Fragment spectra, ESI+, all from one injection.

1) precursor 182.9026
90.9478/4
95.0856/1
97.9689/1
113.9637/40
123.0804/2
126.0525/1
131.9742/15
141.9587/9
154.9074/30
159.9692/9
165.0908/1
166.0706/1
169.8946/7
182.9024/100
Likely inorganic or metal-containing ion. RT 35 s.

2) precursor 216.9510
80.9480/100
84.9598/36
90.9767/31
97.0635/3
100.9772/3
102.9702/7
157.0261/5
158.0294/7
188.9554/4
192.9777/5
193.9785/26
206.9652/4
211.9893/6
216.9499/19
Likely inorganic or metal-containing ion. RT 36 s.

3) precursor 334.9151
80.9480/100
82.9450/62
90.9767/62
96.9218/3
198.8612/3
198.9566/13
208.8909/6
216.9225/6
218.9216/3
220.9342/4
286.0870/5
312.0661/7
Likely inorganic or metal-containing ion. RT 36 s.

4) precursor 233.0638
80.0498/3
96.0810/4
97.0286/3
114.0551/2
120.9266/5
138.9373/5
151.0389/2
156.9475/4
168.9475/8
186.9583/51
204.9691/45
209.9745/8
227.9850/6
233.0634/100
Fragments with one fitting formula: 97.0286 C5H5O2+, 80.0498 C5H6N+. RT 39 s.

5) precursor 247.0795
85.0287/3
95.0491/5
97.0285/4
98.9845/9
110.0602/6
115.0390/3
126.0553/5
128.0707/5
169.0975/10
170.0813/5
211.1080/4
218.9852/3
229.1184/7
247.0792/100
Fragments with one fitting formula: 170.0813 C8H12NO3+, 128.0707 C6H10NO2+, 126.0553 C6H8NO2+, 115.0390 C5H7O3+, 110.0602 C6H8NO+, 97.0285 C5H5O2+, 95.0491 C6H7O+, 85.0287 C4H5O2+. RT 42 s.

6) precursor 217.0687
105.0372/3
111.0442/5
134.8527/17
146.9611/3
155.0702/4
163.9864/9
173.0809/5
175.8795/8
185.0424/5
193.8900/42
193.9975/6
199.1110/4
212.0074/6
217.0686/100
Tentative composition C7H14NaO6+. This scan alone may not settle the call. RT 46 s.

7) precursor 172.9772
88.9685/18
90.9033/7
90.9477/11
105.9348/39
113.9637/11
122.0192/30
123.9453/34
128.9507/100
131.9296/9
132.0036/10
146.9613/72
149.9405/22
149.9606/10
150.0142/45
Likely inorganic or metal-containing ion. RT 47 s.

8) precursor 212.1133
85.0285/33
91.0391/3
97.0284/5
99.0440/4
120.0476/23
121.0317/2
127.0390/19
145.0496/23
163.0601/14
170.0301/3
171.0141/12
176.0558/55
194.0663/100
The ion is C7H18NO6+. This scan alone may not settle the call. Much of the strong signal is not assigned to this ion. RT 52 s.

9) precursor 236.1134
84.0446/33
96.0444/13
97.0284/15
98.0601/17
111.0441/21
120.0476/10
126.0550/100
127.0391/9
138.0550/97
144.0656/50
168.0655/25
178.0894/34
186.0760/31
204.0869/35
Likely Methyl 2-acetamido-2-deoxy-glucopyranoside, COC1OC(CO)C(O)C(O)C1NC(C)=O or a close isomer (C9H17NO6, [M+H]+). Class: Organooxygen compounds. RT 52 s.

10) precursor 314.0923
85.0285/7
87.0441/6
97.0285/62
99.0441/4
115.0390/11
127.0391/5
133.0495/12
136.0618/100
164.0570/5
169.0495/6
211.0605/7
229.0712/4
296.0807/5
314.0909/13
Tentatively 5'-Deoxy-5'-(methylsulfinyl)adenosine, C[S+]([O-])CC1OC(n2cnc3c(N)ncnc32)C(O)C1O or a related isomer (C11H15N5O4S, [M+H]+). RT 54 s.
Ranked candidates for C11H15N5O4S [M+H]+: 5'-Deoxy-5'-(methylsulfinyl)adenosine, C[S+]([O-])CC1OC(n2cnc3c(N)ncnc32)C(O)C1O: 0.11 | other: 0.89

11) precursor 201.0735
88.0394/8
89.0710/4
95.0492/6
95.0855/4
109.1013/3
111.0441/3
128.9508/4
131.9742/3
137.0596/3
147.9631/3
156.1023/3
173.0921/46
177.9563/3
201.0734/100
The ion is C7H14NaO5+. This ion alone may not settle the call. RT 57 s.

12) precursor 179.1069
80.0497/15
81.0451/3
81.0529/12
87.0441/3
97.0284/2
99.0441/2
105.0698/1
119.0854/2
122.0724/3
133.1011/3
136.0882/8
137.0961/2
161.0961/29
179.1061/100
Ion C11H15O2+, likely [M+H]+ of C11H14O2; structure open. RT 59 s.

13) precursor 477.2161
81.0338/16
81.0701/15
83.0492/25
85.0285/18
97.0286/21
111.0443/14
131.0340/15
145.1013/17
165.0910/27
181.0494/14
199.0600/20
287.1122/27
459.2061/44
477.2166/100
Candidate ion formulas, none certain: C22H39O7P2+, score 0.27; C22H37O9S+, score 0.24. Mass differences fit H2O to 459.2061. Fragments with one fitting formula: 165.0910 C10H13O2+, 145.1013 C11H13+, 131.0340 C5H7O4+, 97.0286 C5H5O2+, 85.0285 C4H5O2+, 83.0492 C5H7O+, 81.0701 C6H9+, 81.0338 C5H5O+. RT 60 s.

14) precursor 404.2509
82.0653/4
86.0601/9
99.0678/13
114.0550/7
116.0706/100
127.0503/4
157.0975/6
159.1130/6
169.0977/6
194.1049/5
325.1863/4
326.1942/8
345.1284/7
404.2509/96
Candidate ion formulas, none certain: C17H34N5O6+, score 0.82. Top candidate: [M+H]+ of C17H33N5O6. Fragments with one fitting formula: 169.0977 C8H13N2O2+, 159.1130 C7H15N2O2+, 157.0975 C7H13N2O2+, 116.0706 C5H10NO2+, 114.0550 C5H8NO2+, 86.0601 C4H8NO+. RT 61 s.

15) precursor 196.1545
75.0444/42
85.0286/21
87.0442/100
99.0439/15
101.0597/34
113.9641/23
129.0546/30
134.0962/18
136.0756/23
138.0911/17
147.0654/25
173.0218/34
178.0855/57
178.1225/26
Tentative composition C8H22NO4+. This scan alone may not settle the call. RT 63 s.

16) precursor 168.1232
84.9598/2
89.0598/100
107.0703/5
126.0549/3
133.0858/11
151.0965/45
[M+NH4]+ of C6H14O4, probably Triethylene glycol, OCCOCCOCCO. Class: Organooxygen compounds. RT 63 s.
Ranked candidates for C6H14O4 [M+NH4]+: Triethylene glycol, OCCOCCOCCO: 0.80 | other: 0.20

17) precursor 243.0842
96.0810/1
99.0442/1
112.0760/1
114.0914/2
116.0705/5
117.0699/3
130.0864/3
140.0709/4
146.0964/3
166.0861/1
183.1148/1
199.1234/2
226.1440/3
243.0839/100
Fragments with one fitting formula: 140.0709 C7H10NO2+, 117.0699 C9H9+, 112.0760 C6H10NO+, 99.0442 C5H7O2+, 96.0810 C6H10N+. RT 66 s.

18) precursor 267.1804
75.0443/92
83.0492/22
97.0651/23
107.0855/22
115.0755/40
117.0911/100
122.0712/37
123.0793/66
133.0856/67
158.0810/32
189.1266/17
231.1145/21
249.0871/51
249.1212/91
Fragments with one fitting formula: 133.0856 C6H13O3+, 122.0712 C6H8N3+, 117.0911 C6H13O2+, 75.0443 C3H7O2+. Commonly read as 133.0856 (polyethylene glycol unit), though other structures fit. RT 67 s.

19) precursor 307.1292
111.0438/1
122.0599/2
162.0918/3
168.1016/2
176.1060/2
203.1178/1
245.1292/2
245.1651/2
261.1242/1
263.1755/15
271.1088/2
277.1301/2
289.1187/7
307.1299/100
Tentative composition C15H19N2O5+. RT 74 s.

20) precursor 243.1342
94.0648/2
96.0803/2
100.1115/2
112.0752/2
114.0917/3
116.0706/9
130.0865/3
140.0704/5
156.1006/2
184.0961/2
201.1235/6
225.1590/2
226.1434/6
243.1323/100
Mass differences fit C2H2O to 201.1235, C5H7NO3 to 114.0917. Fragments with one fitting formula: 140.0704 C7H10NO2+, 130.0865 C6H12NO2+, 116.0706 C5H10NO2+, 114.0917 C6H12NO+, 94.0648 C6H8N+. RT 74 s.

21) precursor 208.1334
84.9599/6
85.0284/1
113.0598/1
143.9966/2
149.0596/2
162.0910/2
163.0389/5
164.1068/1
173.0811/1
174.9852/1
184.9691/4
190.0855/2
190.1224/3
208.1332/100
Tentative composition C12H18NO2+. This scan alone may not settle the call. RT 82 s.

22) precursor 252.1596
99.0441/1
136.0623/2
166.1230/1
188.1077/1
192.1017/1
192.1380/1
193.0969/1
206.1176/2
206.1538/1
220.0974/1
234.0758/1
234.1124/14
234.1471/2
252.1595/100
Tentative composition C14H22NO3+. RT 83 s.

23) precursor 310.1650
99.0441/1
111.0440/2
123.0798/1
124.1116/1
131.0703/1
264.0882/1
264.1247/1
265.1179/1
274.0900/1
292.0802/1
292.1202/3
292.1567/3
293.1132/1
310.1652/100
The ion is C16H24NO5+. This ion alone may not settle the call. RT 84 s.

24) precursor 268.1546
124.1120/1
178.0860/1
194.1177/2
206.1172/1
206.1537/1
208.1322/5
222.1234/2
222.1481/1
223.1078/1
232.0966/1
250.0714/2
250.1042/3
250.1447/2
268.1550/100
The ion is C14H22NO4+. RT 90 s.

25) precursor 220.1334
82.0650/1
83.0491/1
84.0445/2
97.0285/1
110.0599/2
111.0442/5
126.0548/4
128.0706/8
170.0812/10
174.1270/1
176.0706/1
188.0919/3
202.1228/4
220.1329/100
Ion C13H18NO2+, likely [M+H]+ of C13H17NO2; structure open. RT 95 s.

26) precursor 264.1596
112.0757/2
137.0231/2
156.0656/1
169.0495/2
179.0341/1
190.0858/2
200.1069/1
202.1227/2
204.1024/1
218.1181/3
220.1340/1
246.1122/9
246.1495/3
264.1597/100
The ion is C15H22NO3+. RT 96 s.

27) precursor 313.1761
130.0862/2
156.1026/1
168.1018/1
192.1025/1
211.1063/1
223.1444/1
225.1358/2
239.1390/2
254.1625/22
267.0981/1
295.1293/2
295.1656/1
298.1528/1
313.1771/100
Tentative composition C15H25N2O5+. RT 96 s.

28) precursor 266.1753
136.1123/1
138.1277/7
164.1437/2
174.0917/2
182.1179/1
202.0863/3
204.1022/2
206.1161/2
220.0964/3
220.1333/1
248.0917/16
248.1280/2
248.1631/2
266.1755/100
The ion is C15H24NO3+. This scan alone may not settle the call. RT 101 s.

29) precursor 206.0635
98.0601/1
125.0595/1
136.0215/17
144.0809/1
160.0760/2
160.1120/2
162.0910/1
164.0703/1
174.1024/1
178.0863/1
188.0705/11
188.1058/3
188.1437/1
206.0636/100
Fragments with one fitting formula: 144.0809 C10H10N+. RT 104 s.

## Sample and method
Source given for the study: environmental samples
MS platform: Q Exactive
Preparation in this study: DOM extracted from seawater by solid-phase extraction (PPL cartridges); analysed by LC-MS on a Q Exactive.
Sample metadata: material: coral reef seawater dissolved organic matter; setting: coral reef; method: Q Exactive LC-MS; extract: solid-phase extraction (PPL)
Project: DOM - Curacao Coral Reef
